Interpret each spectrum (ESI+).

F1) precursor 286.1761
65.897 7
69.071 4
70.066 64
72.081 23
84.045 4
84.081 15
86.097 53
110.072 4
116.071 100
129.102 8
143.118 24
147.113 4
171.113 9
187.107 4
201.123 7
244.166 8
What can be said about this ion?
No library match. Formula: undetermined. Small ions: 171.113 C8H15N2O2+, 143.118 C7H15N2O+, 129.102 C6H13N2O+, 116.071 C5H10NO2+, 86.097 C5H12N+, 84.081 C5H10N+. Eluted at 109 s.

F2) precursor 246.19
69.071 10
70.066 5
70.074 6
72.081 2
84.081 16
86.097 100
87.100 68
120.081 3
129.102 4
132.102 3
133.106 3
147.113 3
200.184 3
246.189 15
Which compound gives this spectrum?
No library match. Formula: undetermined. Small ions: 86.097 C5H12N+, 84.081 C5H10N+. Eluted at 99 s.

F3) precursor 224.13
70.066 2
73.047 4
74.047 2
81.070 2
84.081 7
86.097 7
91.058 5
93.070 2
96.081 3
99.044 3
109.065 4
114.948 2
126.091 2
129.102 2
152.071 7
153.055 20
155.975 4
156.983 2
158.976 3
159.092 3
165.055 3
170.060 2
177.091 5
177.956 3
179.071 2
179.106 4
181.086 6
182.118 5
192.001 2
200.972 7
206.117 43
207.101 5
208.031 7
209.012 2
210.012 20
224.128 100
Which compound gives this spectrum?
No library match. Formula: undetermined. Small ions: 159.092 C10H11N2+, 152.071 C8H10NO2+, 109.065 C7H9O+, 99.044 C5H7O2+, 96.081 C6H10N+, 93.070 C7H9+, 86.097 C5H12N+, 84.081 C5H10N+. Eluted at 102 s.

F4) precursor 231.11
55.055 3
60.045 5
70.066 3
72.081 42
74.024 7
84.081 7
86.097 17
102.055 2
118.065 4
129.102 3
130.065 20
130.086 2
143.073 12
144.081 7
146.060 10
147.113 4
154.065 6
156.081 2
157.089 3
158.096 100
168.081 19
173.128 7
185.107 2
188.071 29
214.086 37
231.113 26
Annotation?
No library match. Formula: undetermined. Small ions: 86.097 C5H12N+, 84.081 C5H10N+. Eluted at 98 s.

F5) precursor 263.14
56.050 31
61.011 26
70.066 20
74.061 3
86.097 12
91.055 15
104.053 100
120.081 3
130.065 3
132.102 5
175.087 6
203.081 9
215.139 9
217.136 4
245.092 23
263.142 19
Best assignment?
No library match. Formula: undetermined. Small ions: 91.055 C7H7+, 86.097 C5H12N+. Eluted at 101 s.

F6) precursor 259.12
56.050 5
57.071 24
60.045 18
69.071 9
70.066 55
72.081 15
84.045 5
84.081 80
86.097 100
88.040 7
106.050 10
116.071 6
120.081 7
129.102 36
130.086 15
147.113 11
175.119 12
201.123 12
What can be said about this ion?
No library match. Formula: undetermined. Small ions: 147.113 C6H15N2O2+, 130.086 C6H12NO2+, 129.102 C6H13N2O+, 120.081 C8H10N+, 116.071 C5H10NO2+, 88.040 C3H6NO2+, 86.097 C5H12N+, 84.081 C5H10N+, 84.045 C4H6NO+, 72.081 C4H10N+. Eluted at 104 s.

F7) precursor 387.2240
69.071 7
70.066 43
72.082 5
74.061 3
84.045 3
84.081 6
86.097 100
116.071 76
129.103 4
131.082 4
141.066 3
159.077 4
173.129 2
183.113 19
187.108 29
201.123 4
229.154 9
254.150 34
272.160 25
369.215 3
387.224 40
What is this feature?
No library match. Formula: undetermined. Small ions: 116.071 C5H10NO2+, 86.097 C5H12N+. Eluted at 108 s.

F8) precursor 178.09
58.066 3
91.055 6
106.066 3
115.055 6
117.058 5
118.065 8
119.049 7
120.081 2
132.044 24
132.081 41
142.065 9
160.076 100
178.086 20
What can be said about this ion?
Probably not a sample metabolite as such: calcium adduct ion, CaC9H16N+. Estimated probability 0.53. Eluted at 98 s.

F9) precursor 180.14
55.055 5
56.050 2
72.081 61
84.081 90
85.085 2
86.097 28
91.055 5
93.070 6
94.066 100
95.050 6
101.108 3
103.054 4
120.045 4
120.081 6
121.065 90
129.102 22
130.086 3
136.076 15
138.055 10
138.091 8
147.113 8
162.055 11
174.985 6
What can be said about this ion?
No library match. Formula: undetermined. Small ions: 138.091 C8H12NO+, 136.076 C8H10NO+, 121.065 C8H9O+, 120.081 C8H10N+, 95.050 C6H7O+, 94.066 C6H8N+, 93.070 C7H9+, 86.097 C5H12N+, 84.081 C5H10N+. Eluted at 100 s.

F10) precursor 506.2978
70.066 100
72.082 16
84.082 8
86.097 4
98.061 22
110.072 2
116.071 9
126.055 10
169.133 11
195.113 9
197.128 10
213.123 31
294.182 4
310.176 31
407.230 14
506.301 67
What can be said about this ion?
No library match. Formula: undetermined. Small ions: 126.055 C6H8NO2+, 116.071 C5H10NO2+, 98.061 C5H8NO+. Eluted at 107 s.

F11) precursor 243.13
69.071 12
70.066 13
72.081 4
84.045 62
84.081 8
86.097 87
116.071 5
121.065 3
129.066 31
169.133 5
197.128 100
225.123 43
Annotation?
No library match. Formula: undetermined. Small ions: 84.081 C5H10N+. Eluted at 102 s.

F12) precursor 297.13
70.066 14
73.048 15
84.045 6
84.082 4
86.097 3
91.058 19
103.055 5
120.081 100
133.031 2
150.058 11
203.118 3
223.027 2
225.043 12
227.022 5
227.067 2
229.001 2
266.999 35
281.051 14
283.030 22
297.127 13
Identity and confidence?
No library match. Formula: undetermined. Small ions: 103.055 C8H7+. Eluted at 109 s.

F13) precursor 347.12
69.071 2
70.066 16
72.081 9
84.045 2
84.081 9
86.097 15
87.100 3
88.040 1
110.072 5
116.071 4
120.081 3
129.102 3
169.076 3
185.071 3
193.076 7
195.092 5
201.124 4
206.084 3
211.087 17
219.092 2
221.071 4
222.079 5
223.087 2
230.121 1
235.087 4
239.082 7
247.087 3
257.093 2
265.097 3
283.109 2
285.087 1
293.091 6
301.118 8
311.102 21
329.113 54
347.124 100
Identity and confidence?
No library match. Formula: undetermined. Small ions: 129.102 C6H13N2O+, 120.081 C8H10N+, 116.071 C5H10NO2+, 110.072 C5H8N3+, 86.097 C5H12N+, 84.081 C5H10N+. Eluted at 109 s.

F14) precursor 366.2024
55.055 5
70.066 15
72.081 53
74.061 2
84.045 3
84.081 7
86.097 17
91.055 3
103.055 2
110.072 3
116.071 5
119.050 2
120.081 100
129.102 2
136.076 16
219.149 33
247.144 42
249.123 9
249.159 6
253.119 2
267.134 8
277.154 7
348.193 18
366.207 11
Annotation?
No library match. Formula: undetermined. Small ions: 136.076 C8H10NO+, 120.081 C8H10N+, 86.097 C5H12N+. Eluted at 100 s.

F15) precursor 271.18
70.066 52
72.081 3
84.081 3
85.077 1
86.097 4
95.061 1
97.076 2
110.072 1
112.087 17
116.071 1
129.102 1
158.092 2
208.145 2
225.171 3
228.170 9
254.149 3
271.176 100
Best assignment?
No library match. Formula: undetermined. Small ions: 86.097 C5H12N+, 84.081 C5H10N+, 72.081 C4H10N+. Eluted at 100 s.

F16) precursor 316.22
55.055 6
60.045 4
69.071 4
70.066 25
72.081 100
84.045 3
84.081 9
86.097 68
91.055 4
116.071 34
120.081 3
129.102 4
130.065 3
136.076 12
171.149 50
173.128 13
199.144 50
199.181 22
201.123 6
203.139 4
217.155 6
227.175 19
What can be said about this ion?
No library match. Formula: undetermined. Small ions: 116.071 C5H10NO2+, 86.097 C5H12N+, 84.081 C5H10N+. Eluted at 103 s.

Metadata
Organism: Arthrinium phaeospermum
MS platform: Q Exactive Plus
Preparation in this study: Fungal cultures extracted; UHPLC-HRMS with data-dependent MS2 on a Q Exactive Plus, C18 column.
Sample: method: UHPLC-HRMS ddMS2 C18 Q Exactive Plus
Dataset: environmental fungi dataset 01
